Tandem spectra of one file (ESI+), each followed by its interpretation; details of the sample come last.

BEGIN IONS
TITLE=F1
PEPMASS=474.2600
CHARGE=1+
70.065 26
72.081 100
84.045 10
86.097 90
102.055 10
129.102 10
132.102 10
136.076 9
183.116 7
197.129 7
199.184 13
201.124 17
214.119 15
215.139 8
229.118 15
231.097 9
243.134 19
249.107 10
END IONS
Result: Best ion formula, uncertain: C20H36N5O8+. It comes off at 106 s.
Annotated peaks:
  m/z 249.107 C9H17N2O6+
  m/z 243.134 C11H19N2O4+
  m/z 231.097 C9H15N2O5+
  m/z 229.118 C10H17N2O4+
  m/z 215.139 C10H19N2O3+
  m/z 214.119 C9H16N3O3+
  m/z 201.124 C9H17N2O3+
  m/z 197.129 C10H17N2O2+
  m/z 183.116 C14H15+
  m/z 136.076 C8H10NO+
  m/z 132.102 C6H14NO2+
  m/z 129.102 C6H13N2O+
  m/z 102.055 C4H8NO2+
  m/z 86.097 C5H12N+
  m/z 84.045 C4H6NO+
  m/z 72.081 C4H10N+
  m/z 70.065 C4H8N+

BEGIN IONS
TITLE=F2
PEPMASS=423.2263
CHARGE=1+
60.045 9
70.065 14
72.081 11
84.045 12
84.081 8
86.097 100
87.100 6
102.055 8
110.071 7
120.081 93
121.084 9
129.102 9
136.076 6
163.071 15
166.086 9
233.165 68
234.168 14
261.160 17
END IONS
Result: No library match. No confident formula. Small ions: 120.081 C8H10N+, 102.055 C4H8NO2+, 86.097 C5H12N+, 84.081 C5H10N+, 84.045 C4H6NO+, 72.081 C4H10N+, 70.065 C4H8N+, 60.045 C2H6NO+. It comes off at 104 s.

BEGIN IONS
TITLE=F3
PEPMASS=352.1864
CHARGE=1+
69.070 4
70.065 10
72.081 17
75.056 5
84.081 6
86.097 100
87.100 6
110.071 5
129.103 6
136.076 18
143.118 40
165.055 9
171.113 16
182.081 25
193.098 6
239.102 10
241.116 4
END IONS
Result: [M+H]+ of C17H25N3O5; a weak lead is Gly-Ile-Tyr, CCC(C)C(NC(=O)CN)C(=O)NC(Cc1ccc(O)cc1)C(=O)O or something close to it. It comes off at 110 s.
Annotated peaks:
  m/z 239.102 C11H15N2O4+
  m/z 193.098 C10H13N2O2+
  m/z 182.081 C9H12NO3+
  m/z 171.113 C8H15N2O2+
  m/z 165.055 C9H9O3+
  m/z 143.118 C7H15N2O+
  m/z 136.076 C8H10NO+
  m/z 129.103 C6H13N2O+
  m/z 110.071 C5H8N3+
  m/z 86.097 C5H12N+
  m/z 84.081 C5H10N+
  m/z 75.056 C2H7N2O+
  m/z 72.081 C4H10N+
  m/z 70.065 C4H8N+
  m/z 69.070 C5H9+
Structure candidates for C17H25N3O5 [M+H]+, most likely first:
  Gly-Leu-Tyr, CC(C)CC(NC(=O)CN)C(=O)NC(Cc1ccc(O)cc1)C(=O)O, p=0.07
  Gly-Ile-Tyr, CCC(C)C(NC(=O)CN)C(=O)NC(Cc1ccc(O)cc1)C(=O)O, p=0.06
  Ile-Gly-Tyr, CCC(C)C(N)C(=O)NCC(=O)NC(Cc1ccc(O)cc1)C(=O)O, p=0.06
  Leu-Gly-Tyr, CC(C)CC(N)C(=O)NCC(=O)NC(Cc1ccc(O)cc1)C(=O)O, p=0.05
  not listed, p=0.76

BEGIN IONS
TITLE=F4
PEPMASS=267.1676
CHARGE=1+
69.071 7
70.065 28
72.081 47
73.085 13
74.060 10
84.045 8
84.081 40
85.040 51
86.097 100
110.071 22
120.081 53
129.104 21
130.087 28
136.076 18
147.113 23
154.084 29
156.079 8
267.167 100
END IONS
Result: [M+Na]+ of C12H24N2O3; a weak lead is Leucylleucine, CC(C)CC(N)C(=O)NC(CC(C)C)C(=O)O or something close to it. Class: Carboxylic acids and derivatives. This scan alone may not settle the call. It comes off at 110 s.
Annotated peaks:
  m/z 267.167 C12H24N2NaO3+ precursor
  m/z 154.084 C6H13NNaO2+
  m/z 147.113 C6H15N2O2+
  m/z 136.076 C8H10NO+
  m/z 130.087 C6H12NO2+
  m/z 120.081 C8H10N+
  m/z 86.097 C5H12N+
  m/z 85.040 C3H5N2O+
  m/z 84.081 C5H10N+
  m/z 84.045 C4H6NO+
  m/z 74.060 C3H8NO+
  m/z 72.081 C4H10N+
  m/z 70.065 C4H8N+
  m/z 69.071 C5H9+
Structure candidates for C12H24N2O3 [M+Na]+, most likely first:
  Isoleucylisoleucine, CCC(C)C(N)C(=O)NC(C(=O)O)C(C)CC, p=0.05
  H-Ile-Leu-OH, CCC(C)C(N)C(=O)NC(CC(C)C)C(=O)O, p=0.03
  Leucylleucine, CC(C)CC(N)C(=O)NC(CC(C)C)C(=O)O, p=0.03
  not listed, p=0.89

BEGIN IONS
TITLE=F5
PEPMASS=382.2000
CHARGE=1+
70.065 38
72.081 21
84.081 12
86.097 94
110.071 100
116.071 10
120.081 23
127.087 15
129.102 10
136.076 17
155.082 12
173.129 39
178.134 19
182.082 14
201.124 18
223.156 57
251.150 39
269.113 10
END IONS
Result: Best ion formula, uncertain: C18H28N3O6+. This scan alone may not settle the call. It comes off at 111 s.
Annotated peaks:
  m/z 269.113 C12H17N2O5+
  m/z 251.150 C11H23O6+
  m/z 223.156 C10H23O5+
  m/z 201.124 C9H17N2O3+
  m/z 182.082 C9H12NO3+
  m/z 178.134 C10H16N3+
  m/z 173.129 C8H17N2O2+
  m/z 155.082 C7H11N2O2+
  m/z 136.076 C8H10NO+
  m/z 129.102 C6H13N2O+
  m/z 127.087 C6H11N2O+
  m/z 120.081 C8H10N+
  m/z 116.071 C5H10NO2+
  m/z 110.071 C5H8N3+
  m/z 86.097 C5H12N+
  m/z 84.081 C5H10N+
  m/z 72.081 C4H10N+
  m/z 70.065 C4H8N+
Structure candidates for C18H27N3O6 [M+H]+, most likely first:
  Tyr-Thr-Val, CC(C)C(NC(=O)C(NC(=O)C(N)Cc1ccc(O)cc1)C(C)O)C(=O)O, p=0.22
  not listed, p=0.78

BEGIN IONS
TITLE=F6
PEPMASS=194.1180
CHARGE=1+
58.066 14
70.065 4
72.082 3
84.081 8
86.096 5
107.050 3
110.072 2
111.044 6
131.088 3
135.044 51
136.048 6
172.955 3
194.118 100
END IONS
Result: Ion C11H16NO2+, likely [M+H]+ of C11H15NO2; structure open. It comes off at 103 s.
Annotated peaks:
  m/z 194.118 C11H16NO2+ precursor
  m/z 135.044 C8H7O2+ (C3H9N lost)
  m/z 111.044 C6H7O2+ (C5H9N lost)
  m/z 107.050 C7H7O+ (C4H9NO lost)
  m/z 86.096 C5H12N+
  m/z 84.081 C5H10N+
  m/z 72.082 C4H10N+
  m/z 70.065 C4H8N+
  m/z 58.066 C3H8N+

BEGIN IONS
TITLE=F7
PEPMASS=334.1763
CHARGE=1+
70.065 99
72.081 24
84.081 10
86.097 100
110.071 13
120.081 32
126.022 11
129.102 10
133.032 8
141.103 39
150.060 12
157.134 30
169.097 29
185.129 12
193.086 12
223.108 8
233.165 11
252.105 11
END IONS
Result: Best ion formula, uncertain: C17H24N3O4+. Another ion of the same compound would help confirm this. It comes off at 114 s.
Annotated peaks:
  m/z 233.165 C14H21N2O+
  m/z 223.108 C11H15N2O3+
  m/z 193.086 C11H13O3+
  m/z 185.129 C9H17N2O2+
  m/z 169.097 C8H13N2O2+
  m/z 157.134 C8H17N2O+
  m/z 141.103 C7H13N2O+
  m/z 129.102 C6H13N2O+
  m/z 120.081 C8H10N+
  m/z 110.071 C5H8N3+
  m/z 86.097 C5H12N+
  m/z 84.081 C5H10N+
  m/z 72.081 C4H10N+
  m/z 70.065 C4H8N+

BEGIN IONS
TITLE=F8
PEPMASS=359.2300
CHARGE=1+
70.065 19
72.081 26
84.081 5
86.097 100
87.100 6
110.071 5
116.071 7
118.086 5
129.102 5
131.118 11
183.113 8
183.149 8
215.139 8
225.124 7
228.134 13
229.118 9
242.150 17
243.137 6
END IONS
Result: [M+H]+ of C16H30N4O5; a weak lead is Ile-Gln-Val, CCC(C)C(N)C(=O)NC(CCC(N)=O)C(=O)NC(C(=O)O)C(C)C or something close to it. Class: Carboxylic acids and derivatives. It comes off at 116 s.
Annotated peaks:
  m/z 242.150 C11H20N3O3+
  m/z 229.118 C10H17N2O4+
  m/z 228.134 C10H18N3O3+
  m/z 225.124 C11H17N2O3+
  m/z 215.139 C10H19N2O3+
  m/z 183.149 C10H19N2O+
  m/z 183.113 C9H15N2O2+
  m/z 131.118 C6H15N2O+
  m/z 129.102 C6H13N2O+
  m/z 118.086 C5H12NO2+
  m/z 116.071 C5H10NO2+
  m/z 110.071 C5H8N3+
  m/z 86.097 C5H12N+
  m/z 84.081 C5H10N+
  m/z 72.081 C4H10N+
  m/z 70.065 C4H8N+
Structure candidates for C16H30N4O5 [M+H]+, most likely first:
  Ile-Gln-Val, CCC(C)C(N)C(=O)NC(CCC(N)=O)C(=O)NC(C(=O)O)C(C)C, p=0.38
  Leu-Gln-Val, CC(C)CC(N)C(=O)NC(CCC(N)=O)C(=O)NC(C(=O)O)C(C)C, p=0.11
  not listed, p=0.51

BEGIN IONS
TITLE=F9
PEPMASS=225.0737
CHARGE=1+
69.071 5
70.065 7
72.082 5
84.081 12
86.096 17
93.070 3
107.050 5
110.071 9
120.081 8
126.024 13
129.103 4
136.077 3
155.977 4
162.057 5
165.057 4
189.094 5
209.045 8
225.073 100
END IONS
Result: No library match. No confident formula. Small ions: 120.081 C8H10N+, 93.070 C7H9+, 70.065 C4H8N+, 69.071 C5H9+. It comes off at 106 s.

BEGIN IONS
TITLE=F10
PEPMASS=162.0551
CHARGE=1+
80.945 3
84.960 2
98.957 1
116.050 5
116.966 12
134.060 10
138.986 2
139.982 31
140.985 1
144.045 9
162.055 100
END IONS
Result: Ion C9H8NO2+, likely [M+H]+ of C9H7NO2; structure open. It comes off at 104 s.

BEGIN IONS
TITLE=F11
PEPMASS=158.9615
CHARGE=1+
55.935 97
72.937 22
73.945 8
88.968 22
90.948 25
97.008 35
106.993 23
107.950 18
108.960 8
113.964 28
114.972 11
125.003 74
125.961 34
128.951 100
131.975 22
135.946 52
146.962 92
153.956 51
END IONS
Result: Likely inorganic or metal-containing ion. It comes off at 116 s.

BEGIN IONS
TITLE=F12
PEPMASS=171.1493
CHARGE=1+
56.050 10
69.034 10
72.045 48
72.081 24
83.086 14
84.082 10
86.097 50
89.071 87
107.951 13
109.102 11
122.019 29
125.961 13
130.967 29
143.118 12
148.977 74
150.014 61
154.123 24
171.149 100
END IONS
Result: [M+H]+ of C9H18N2O; a weak lead is 3-Cyclohexyl-1,1-dimethylurea, CN(C)C(=O)NC1CCCCC1 or something close to it. It comes off at 108 s.
Annotated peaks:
  m/z 171.149 C9H19N2O+ precursor
  m/z 154.123 C9H16NO+ (NH3 lost)
  m/z 143.118 C7H15N2O+ (C2H4 lost)
  m/z 109.102 C8H13+ (CH6N2O lost)
  m/z 89.071 C3H9N2O+ (C6H10 lost)
  m/z 86.097 C5H12N+ (C4H7NO lost)
  m/z 84.082 C5H10N+ (C4H9NO lost)
  m/z 83.086 C6H11+ (C3H8N2O lost)
  m/z 72.081 C4H10N+ (C5H9NO lost)
  m/z 72.045 C3H6NO+ (C6H13N lost)
  m/z 69.034 C4H5O+
  m/z 56.050 C3H6N+
Structure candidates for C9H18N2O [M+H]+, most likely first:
  3-Cyclohexyl-1,1-dimethylurea, CN(C)C(=O)NC1CCCCC1, p=0.29
  not listed, p=0.71

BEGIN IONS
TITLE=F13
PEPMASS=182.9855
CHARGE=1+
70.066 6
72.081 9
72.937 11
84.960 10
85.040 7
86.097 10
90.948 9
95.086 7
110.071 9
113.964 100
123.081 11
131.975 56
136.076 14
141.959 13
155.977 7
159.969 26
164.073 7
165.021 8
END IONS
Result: Reads as iron adduct ion (FeC5H7N2O2+). It comes off at 111 s.

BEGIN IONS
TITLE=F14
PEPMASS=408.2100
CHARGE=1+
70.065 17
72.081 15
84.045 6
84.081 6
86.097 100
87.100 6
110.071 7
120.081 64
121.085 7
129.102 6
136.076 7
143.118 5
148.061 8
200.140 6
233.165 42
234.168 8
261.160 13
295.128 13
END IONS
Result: [M+H]+ of C20H29N3O6; a weak lead is Leu-Phe-Glu, CC(C)CC(N)C(=O)NC(Cc1ccccc1)C(=O)NC(CCC(=O)O)C(=O)O or something close to it. Class: Polypeptides. It comes off at 116 s.
Annotated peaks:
  m/z 295.128 C14H19N2O5+
  m/z 261.160 C15H21N2O2+
  m/z 233.165 C14H21N2O+
  m/z 200.140 C9H18N3O2+
  m/z 148.061 C5H10NO4+
  m/z 143.118 C7H15N2O+
  m/z 136.076 C8H10NO+
  m/z 129.102 C6H13N2O+
  m/z 120.081 C8H10N+
  m/z 110.071 C5H8N3+
  m/z 86.097 C5H12N+
  m/z 84.081 C5H10N+
  m/z 84.045 C4H6NO+
  m/z 72.081 C4H10N+
  m/z 70.065 C4H8N+
Structure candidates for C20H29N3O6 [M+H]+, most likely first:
  Ile-Phe-Glu, CCC(C)C(N)C(=O)NC(Cc1ccccc1)C(=O)NC(CCC(=O)O)C(=O)O, p=0.17
  Leu-Phe-Glu, CC(C)CC(N)C(=O)NC(Cc1ccccc1)C(=O)NC(CCC(=O)O)C(=O)O, p=0.12
  not listed, p=0.71

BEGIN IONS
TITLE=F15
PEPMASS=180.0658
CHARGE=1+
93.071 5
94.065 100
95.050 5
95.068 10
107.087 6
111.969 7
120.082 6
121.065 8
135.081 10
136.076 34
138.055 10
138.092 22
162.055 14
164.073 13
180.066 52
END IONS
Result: Likely 4-Acetamidobenzoic acid, CC(=O)Nc1ccc(C(=O)O)cc1 (C9H9NO3, [M+H]+). Class: Benzene and substituted derivatives. It comes off at 119 s.
Annotated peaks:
  m/z 180.066 C9H10NO3+ precursor
  m/z 162.055 C9H8NO2+ (H2O lost)
  m/z 138.055 C7H8NO2+ (C2H2O lost)
  m/z 136.076 C8H10NO+ (CO2 lost)
  m/z 121.065 C8H9O+ (CHNO2 lost)
  m/z 95.050 C6H7O+ (C3H3NO2 lost)
  m/z 94.065 C6H8N+ (C3H2O3 lost)
  m/z 93.071 C7H9+ (C2HNO3 lost)
Structure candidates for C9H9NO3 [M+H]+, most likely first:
  4-Acetamidobenzoic acid, CC(=O)Nc1ccc(C(=O)O)cc1, p=0.86
  not listed, p=0.14

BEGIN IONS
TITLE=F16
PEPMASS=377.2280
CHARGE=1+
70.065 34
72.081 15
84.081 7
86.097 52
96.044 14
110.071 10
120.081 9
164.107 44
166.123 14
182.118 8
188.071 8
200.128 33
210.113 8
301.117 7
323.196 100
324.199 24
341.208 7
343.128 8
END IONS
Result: Ion C17H33N2O7+, likely [M+H]+ of C17H32N2O7; structure open. It comes off at 118 s.
Annotated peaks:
  m/z 341.208 C17H29N2O5+ (2 H2O lost)
  m/z 323.196 C17H27N2O4+ (3 H2O lost)
  m/z 200.128 C10H18NO3+
  m/z 188.071 C11H10NO2+
  m/z 182.118 C10H16NO2+
  m/z 166.123 C10H16NO+
  m/z 164.107 C10H14NO+
  m/z 120.081 C8H10N+
  m/z 96.044 C5H6NO+
  m/z 86.097 C5H12N+
  m/z 84.081 C5H10N+
  m/z 72.081 C4H10N+
  m/z 70.065 C4H8N+

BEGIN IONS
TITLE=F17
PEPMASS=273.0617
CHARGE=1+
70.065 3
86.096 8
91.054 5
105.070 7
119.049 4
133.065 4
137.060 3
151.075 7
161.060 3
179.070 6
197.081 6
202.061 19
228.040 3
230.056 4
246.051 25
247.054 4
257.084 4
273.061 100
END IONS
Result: Ion C12H9N4O4+, likely [M+H]+ of C12H8N4O4; structure open. It comes off at 120 s.
Annotated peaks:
  m/z 273.061 C12H9N4O4+ precursor
  m/z 246.051 C11H8N3O4+ (HCN lost)
  m/z 230.056 C11H8N3O3+ (HNCO lost)
  m/z 228.040 C11H6N3O3+ (CH3NO lost)
  m/z 202.061 C10H8N3O2+ (C2HNO2 lost)
  m/z 161.060 C10H9O2+
  m/z 133.065 C9H9O+
  m/z 119.049 C8H7O+

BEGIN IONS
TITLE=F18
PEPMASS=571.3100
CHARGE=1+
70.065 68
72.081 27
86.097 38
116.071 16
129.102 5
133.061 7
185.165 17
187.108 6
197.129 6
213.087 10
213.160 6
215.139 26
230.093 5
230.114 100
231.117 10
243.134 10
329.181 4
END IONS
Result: Best ion formula, uncertain: C25H43N6O9+. The call may need more than this one scan. It comes off at 110 s.
Annotated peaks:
  m/z 243.134 C11H19N2O4+
  m/z 230.114 C9H16N3O4+
  m/z 230.093 C12H12N3O2+
  m/z 215.139 C10H19N2O3+
  m/z 213.160 C11H21N2O2+
  m/z 197.129 C10H17N2O2+
  m/z 187.108 C8H15N2O3+
  m/z 185.165 C10H21N2O+
  m/z 133.061 C4H9N2O3+
  m/z 129.102 C6H13N2O+
  m/z 116.071 C5H10NO2+
  m/z 86.097 C5H12N+
  m/z 72.081 C4H10N+
  m/z 70.065 C4H8N+

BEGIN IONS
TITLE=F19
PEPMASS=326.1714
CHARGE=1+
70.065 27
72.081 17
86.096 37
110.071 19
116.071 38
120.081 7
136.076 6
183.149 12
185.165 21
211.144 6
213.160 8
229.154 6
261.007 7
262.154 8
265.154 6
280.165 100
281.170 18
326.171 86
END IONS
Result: Ion C15H24N3O5+, likely [M+H]+ of C15H23N3O5; structure open. It comes off at 104 s.
Annotated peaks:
  m/z 326.171 C15H24N3O5+ precursor
  m/z 280.165 C14H22N3O3+ (CH2O2 lost)
  m/z 265.154 C14H21N2O3+ (CH3NO2 lost)
  m/z 262.154 C14H20N3O2+ (CH2O2 + H2O lost)
  m/z 229.154 C11H21N2O3+ (C4H3NO2 lost)
  m/z 213.160 C11H21N2O2+
  m/z 211.144 C11H19N2O2+
  m/z 185.165 C10H21N2O+
  m/z 183.149 C10H19N2O+
  m/z 136.076 C8H10NO+
  m/z 120.081 C8H10N+
  m/z 116.071 C5H10NO2+
  m/z 110.071 C5H8N3+
  m/z 86.096 C5H12N+
  m/z 72.081 C4H10N+
  m/z 70.065 C4H8N+

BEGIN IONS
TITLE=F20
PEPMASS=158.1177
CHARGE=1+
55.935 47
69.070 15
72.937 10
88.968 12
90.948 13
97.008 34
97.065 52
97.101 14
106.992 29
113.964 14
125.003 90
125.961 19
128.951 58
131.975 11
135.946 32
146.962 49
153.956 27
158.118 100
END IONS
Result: Best ion formula, uncertain: C8H16NO2+. This scan alone may not settle the call. Much of the strong signal is not assigned to this ion. It comes off at 112 s.

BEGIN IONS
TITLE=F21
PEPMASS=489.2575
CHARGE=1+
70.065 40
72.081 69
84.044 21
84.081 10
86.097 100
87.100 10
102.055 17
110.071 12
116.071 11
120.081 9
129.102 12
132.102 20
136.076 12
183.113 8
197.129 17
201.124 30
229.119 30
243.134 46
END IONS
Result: Ion C21H37N4O9+, likely [M+H]+ of C21H36N4O9; structure open. This scan alone may not settle the call. It comes off at 117 s.
Annotated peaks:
  m/z 243.134 C11H19N2O4+
  m/z 229.119 C10H17N2O4+
  m/z 201.124 C9H17N2O3+
  m/z 197.129 C10H17N2O2+
  m/z 183.113 C9H15N2O2+
  m/z 136.076 C8H10NO+
  m/z 132.102 C6H14NO2+
  m/z 129.102 C6H13N2O+
  m/z 120.081 C8H10N+
  m/z 116.071 C5H10NO2+
  m/z 110.071 C5H8N3+
  m/z 102.055 C4H8NO2+
  m/z 86.097 C5H12N+
  m/z 84.081 C5H10N+
  m/z 84.044 C4H6NO+
  m/z 72.081 C4H10N+
  m/z 70.065 C4H8N+

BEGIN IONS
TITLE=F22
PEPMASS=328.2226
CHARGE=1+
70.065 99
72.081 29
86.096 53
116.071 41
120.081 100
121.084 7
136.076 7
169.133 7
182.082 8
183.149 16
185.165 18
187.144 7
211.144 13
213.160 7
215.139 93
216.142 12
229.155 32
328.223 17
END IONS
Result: Ion C16H30N3O4+, likely [M+H]+ of C16H29N3O4; structure open. Class: Carboxylic acids and derivatives. It comes off at 113 s.
Annotated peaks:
  m/z 328.223 C16H30N3O4+ precursor
  m/z 229.155 C11H21N2O3+ (C5H9NO lost)
  m/z 215.139 C10H19N2O3+
  m/z 213.160 C11H21N2O2+
  m/z 211.144 C11H19N2O2+
  m/z 187.144 C9H19N2O2+
  m/z 185.165 C10H21N2O+
  m/z 183.149 C10H19N2O+
  m/z 182.082 C9H12NO3+
  m/z 169.133 C9H17N2O+
  m/z 136.076 C8H10NO+
  m/z 120.081 C8H10N+
  m/z 116.071 C5H10NO2+
  m/z 86.096 C5H12N+
  m/z 72.081 C4H10N+
  m/z 70.065 C4H8N+
Structure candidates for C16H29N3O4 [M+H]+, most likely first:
  Ile-Val-Pro, CCC(C)C(N)C(=O)NC(C(=O)N1CCCC1C(=O)O)C(C)C, p=0.09
  Ile-Pro-Val, CCC(C)C(N)C(=O)N1CCCC1C(=O)NC(C(=O)O)C(C)C, p=0.07
  Val-Ile-Pro, CCC(C)C(NC(=O)C(N)C(C)C)C(=O)N1CCCC1C(=O)O, p=0.03
  not listed, p=0.81

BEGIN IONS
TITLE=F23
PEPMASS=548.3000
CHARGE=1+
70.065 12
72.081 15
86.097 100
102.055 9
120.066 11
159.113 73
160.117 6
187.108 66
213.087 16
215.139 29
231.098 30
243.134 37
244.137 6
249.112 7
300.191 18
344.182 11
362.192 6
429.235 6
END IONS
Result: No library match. Ranked ion formulas (unconfirmed): C25H46N3O8S+ (score 0.10, explains 100%). Small ions: 120.066 C4H10NO3+, 102.055 C4H8NO2+, 86.097 C5H12N+, 72.081 C4H10N+, 70.065 C4H8N+. It comes off at 114 s.

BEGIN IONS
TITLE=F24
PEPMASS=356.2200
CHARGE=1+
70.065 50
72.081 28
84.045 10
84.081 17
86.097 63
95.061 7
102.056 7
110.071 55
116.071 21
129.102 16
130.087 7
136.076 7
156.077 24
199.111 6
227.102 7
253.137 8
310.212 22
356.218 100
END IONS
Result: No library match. Ranked ion formulas (unconfirmed): C17H30N3O5+ (score 0.23, explains 94%). Small ions: 116.071 C5H10NO2+, 102.056 C4H8NO2+, 95.061 C5H7N2+, 86.097 C5H12N+, 84.081 C5H10N+, 84.045 C4H6NO+, 72.081 C4H10N+, 70.065 C4H8N+. It comes off at 108 s.

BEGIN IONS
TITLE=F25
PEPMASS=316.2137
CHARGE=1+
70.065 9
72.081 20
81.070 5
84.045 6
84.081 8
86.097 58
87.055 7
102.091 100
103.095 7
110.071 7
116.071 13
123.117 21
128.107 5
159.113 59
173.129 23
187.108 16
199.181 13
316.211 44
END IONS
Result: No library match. No confident formula. Small ions: 123.117 C9H15+, 116.071 C5H10NO2+, 87.055 C3H7N2O+, 86.097 C5H12N+, 84.081 C5H10N+, 84.045 C4H6NO+, 81.070 C6H9+, 72.081 C4H10N+, 70.065 C4H8N+. It comes off at 109 s.

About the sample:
Source: Mus musculus
Instrument: Q Exactive
Preparation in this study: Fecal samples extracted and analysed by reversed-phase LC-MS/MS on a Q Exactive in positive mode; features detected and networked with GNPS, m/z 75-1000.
Health: healthy
Medium: high-fat diet
Genotype: Ldlr knockout
Treatment: air (control)
Time: age 10.5 weeks
Material: feces
Method: RPLC positive mode Q Exactive
Title: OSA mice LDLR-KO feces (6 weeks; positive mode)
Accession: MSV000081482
